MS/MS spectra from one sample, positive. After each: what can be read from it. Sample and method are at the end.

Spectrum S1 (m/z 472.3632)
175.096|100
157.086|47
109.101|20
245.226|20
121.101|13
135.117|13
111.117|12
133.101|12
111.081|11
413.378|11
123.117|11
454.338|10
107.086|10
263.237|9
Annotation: By mass alone: 157.086 C8H13O3+, 135.117 C10H15+, 133.101 C10H13+, 123.117 C9H15+, 111.117 C8H15+, 111.081 C7H11O+, 109.101 C8H13+, 107.086 C8H11+. Elutes at 382 s.

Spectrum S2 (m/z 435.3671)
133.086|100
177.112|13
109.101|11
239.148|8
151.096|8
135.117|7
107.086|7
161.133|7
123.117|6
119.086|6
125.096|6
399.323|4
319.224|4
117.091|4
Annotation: By mass alone: 161.133 C12H17+, 151.096 C6H15O4+, 135.117 C10H15+, 133.086 C6H13O3+, 125.096 C8H13O+, 123.117 C9H15+, 119.086 C9H11+, 109.101 C8H13+, 107.086 C8H11+. Often a marker: 133.086 (polyethylene glycol unit); isomers are possible. Elutes at 383 s.

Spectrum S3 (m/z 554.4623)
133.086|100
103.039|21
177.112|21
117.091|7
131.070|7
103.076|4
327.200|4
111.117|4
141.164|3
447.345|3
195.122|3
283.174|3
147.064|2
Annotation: By mass alone: 133.086 C6H13O3+, 131.070 C6H11O3+, 117.091 C6H13O2+, 103.039 C4H7O3+. Often a marker: 133.086 (polyethylene glycol unit); isomers are possible. Elutes at 383 s.

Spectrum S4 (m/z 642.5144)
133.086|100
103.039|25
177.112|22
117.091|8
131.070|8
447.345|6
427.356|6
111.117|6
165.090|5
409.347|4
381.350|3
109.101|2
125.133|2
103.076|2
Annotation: By mass alone: 133.086 C6H13O3+, 131.070 C6H11O3+, 117.091 C6H13O2+, 111.117 C8H15+, 103.039 C4H7O3+. Often a marker: 133.086 (polyethylene glycol unit); isomers are possible. Elutes at 383 s.

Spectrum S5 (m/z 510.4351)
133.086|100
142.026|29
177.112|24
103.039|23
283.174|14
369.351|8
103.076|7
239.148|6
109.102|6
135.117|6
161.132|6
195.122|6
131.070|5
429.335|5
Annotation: By mass alone: 135.117 C10H15+, 133.086 C6H13O3+, 109.102 C8H13+, 103.076 C5H11O2+, 103.039 C4H7O3+. Often a marker: 133.086 (polyethylene glycol unit); isomers are possible. Elutes at 384 s.

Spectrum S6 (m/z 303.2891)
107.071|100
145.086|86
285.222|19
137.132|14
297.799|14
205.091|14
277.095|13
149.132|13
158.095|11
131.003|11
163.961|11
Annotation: By mass alone: 107.071 C4H11O3+. Elutes at 384 s.

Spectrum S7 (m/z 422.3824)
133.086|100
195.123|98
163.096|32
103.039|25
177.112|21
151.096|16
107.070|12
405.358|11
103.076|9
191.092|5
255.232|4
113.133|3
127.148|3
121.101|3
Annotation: By mass alone: 163.096 C7H15O4+, 133.086 C6H13O3+, 107.070 C4H11O3+, 103.076 C5H11O2+, 103.039 C4H7O3+. Often a marker: 133.086 (polyethylene glycol unit); isomers are possible. Elutes at 385 s.

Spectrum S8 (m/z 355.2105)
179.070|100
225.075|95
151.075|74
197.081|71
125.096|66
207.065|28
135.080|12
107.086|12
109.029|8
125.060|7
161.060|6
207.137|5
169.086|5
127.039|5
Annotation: By mass alone: 135.080 C9H11O+, 125.096 C8H13O+, 125.060 C7H9O2+, 109.029 C6H5O2+, 107.086 C8H11+. Elutes at 386 s.

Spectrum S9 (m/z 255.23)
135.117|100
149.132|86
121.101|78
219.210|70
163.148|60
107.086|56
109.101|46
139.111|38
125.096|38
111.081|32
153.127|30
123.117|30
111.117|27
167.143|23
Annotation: By mass alone: 167.143 C11H19O+, 153.127 C10H17O+, 139.111 C9H15O+, 125.096 C8H13O+, 123.117 C9H15+, 111.117 C8H15+, 111.081 C7H11O+. Elutes at 386 s.

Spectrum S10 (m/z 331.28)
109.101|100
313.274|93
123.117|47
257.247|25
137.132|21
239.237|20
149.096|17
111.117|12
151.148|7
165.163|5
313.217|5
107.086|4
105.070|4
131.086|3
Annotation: By mass alone: 123.117 C9H15+, 111.117 C8H15+, 109.101 C8H13+. Elutes at 386 s.

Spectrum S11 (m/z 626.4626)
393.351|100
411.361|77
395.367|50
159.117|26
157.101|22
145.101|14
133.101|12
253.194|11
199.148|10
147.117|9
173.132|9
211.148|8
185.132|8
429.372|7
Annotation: By mass alone: 173.132 C13H17+, 159.117 C12H15+, 157.101 C12H13+, 147.117 C11H15+, 145.101 C11H13+, 133.101 C10H13+. Elutes at 388 s.

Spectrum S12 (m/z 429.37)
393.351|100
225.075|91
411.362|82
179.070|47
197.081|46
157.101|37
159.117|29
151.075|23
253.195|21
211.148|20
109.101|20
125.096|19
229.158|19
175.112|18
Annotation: By mass alone: 159.117 C12H15+, 157.101 C12H13+, 125.096 C8H13O+, 109.101 C8H13+. Elutes at 388 s.

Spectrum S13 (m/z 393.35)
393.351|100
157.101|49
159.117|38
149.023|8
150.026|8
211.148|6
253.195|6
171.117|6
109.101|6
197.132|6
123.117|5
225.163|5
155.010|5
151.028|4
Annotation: By mass alone: 171.117 C13H15+, 159.117 C12H15+, 157.101 C12H13+, 123.117 C9H15+, 109.101 C8H13+. Elutes at 388 s.

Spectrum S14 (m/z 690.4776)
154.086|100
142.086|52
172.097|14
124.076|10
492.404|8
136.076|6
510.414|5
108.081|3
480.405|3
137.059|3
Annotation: By mass alone: 172.097 C8H14NO3+, 154.086 C8H12NO2+, 142.086 C7H12NO2+, 136.076 C8H10NO+, 124.076 C7H10NO+. Elutes at 389 s.

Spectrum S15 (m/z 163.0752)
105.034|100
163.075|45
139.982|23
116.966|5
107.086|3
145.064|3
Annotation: Not annotated. Elutes at 389 s.

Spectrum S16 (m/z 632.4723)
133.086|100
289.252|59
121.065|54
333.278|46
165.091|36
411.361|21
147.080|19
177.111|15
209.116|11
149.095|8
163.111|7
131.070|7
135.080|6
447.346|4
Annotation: By mass alone: 135.080 C9H11O+, 133.086 C6H13O3+, 131.070 C6H11O3+, 121.065 C8H9O+. Often a marker: 133.086 (polyethylene glycol unit); isomers are possible. Elutes at 390 s.

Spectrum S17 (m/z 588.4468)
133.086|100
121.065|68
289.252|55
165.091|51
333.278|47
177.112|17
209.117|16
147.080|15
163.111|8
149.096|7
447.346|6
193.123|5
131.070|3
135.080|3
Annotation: By mass alone: 163.111 C11H15O+, 149.096 C10H13O+, 133.086 C6H13O3+, 121.065 C8H9O+. Often a marker: 133.086 (polyethylene glycol unit); isomers are possible. Elutes at 391 s.

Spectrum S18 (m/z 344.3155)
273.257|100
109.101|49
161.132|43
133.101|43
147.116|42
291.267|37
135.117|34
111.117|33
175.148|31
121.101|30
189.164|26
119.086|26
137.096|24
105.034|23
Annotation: By mass alone: 137.096 C9H13O+, 135.117 C10H15+, 133.101 C10H13+, 119.086 C9H11+, 111.117 C8H15+, 109.101 C8H13+. Elutes at 391 s.

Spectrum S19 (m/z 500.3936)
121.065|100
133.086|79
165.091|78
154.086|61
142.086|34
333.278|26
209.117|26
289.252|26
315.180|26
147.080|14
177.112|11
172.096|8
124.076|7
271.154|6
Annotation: By mass alone: 154.086 C8H12NO2+, 142.086 C7H12NO2+, 133.086 C6H13O3+, 124.076 C7H10NO+, 121.065 C8H9O+. Often a marker: 133.086 (polyethylene glycol unit); isomers are possible. Elutes at 393 s.

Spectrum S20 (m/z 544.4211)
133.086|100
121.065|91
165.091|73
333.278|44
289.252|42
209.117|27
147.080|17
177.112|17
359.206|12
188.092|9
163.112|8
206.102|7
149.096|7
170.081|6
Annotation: By mass alone: 170.081 C8H12NO3+, 163.112 C11H15O+, 149.096 C10H13O+, 133.086 C6H13O3+, 121.065 C8H9O+. Often a marker: 133.086 (polyethylene glycol unit); isomers are possible. Elutes at 393 s.

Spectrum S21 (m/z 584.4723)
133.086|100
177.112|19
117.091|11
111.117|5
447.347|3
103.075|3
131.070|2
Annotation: By mass alone: 133.086 C6H13O3+, 117.091 C6H13O2+. Often a marker: 133.086 (polyethylene glycol unit); isomers are possible. Elutes at 394 s.

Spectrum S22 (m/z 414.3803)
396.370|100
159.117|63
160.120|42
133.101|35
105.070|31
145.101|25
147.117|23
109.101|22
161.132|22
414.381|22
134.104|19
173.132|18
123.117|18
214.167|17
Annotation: The ion is C29H49O+. Likely class: Steroids and steroid derivatives. What was isolated is the M+1 isotope of that ion. (p = 0.97). Elutes at 395 s.

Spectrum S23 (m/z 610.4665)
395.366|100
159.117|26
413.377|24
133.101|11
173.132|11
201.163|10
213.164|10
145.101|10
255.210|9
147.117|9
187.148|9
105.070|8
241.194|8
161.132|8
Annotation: By mass alone: 173.132 C13H17+, 161.132 C12H17+, 159.117 C12H15+, 147.117 C11H15+, 145.101 C11H13+, 133.101 C10H13+, 105.070 C8H9+. Elutes at 395 s.

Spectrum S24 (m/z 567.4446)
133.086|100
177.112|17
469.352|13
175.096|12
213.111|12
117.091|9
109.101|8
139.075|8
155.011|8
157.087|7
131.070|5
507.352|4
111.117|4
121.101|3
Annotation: By mass alone: 133.086 C6H13O3+, 117.091 C6H13O2+, 109.101 C8H13+. Often a marker: 133.086 (polyethylene glycol unit); isomers are possible. Elutes at 395 s.

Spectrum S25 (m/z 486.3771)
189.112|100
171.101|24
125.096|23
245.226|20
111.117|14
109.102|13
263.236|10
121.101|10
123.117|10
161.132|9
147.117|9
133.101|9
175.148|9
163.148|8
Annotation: By mass alone: 163.148 C12H19+, 147.117 C11H15+, 133.101 C10H13+, 125.096 C8H13O+, 123.117 C9H15+, 111.117 C8H15+, 109.102 C8H13+. Elutes at 396 s.

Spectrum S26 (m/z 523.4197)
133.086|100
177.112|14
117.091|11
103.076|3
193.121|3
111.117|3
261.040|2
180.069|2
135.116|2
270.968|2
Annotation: By mass alone: 133.086 C6H13O3+, 117.091 C6H13O2+. Often a marker: 133.086 (polyethylene glycol unit); isomers are possible. Elutes at 397 s.

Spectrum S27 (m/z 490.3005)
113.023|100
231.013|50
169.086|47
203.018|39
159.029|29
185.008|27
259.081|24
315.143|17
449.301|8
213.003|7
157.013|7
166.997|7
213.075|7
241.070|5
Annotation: By mass alone: 157.013 C6H5O5+, 113.023 C5H5O3+. Elutes at 397 s.

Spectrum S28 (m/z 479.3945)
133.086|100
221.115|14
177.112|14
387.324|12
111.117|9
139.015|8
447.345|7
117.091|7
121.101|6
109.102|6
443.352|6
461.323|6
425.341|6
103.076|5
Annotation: By mass alone: 133.086 C6H13O3+, 117.091 C6H13O2+, 111.117 C8H15+, 109.102 C8H13+, 103.076 C5H11O2+. Often a marker: 133.086 (polyethylene glycol unit); isomers are possible. Elutes at 397 s.

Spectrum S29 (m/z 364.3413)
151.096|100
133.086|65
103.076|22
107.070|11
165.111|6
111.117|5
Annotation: By mass alone: 151.096 C6H15O4+, 133.086 C6H13O3+, 107.070 C4H11O3+, 103.076 C5H11O2+. Often a marker: 133.086 (polyethylene glycol unit); isomers are possible. Elutes at 398 s.

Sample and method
Organisms in the study include: Homo sapiens, Felis catus
Acquired on: qExactive
Method: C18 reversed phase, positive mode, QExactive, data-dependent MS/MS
Extract: 70% methanol swab extract
Data set: Fermentation Festival Samples GNPS
Tags: Fermentation
MassIVE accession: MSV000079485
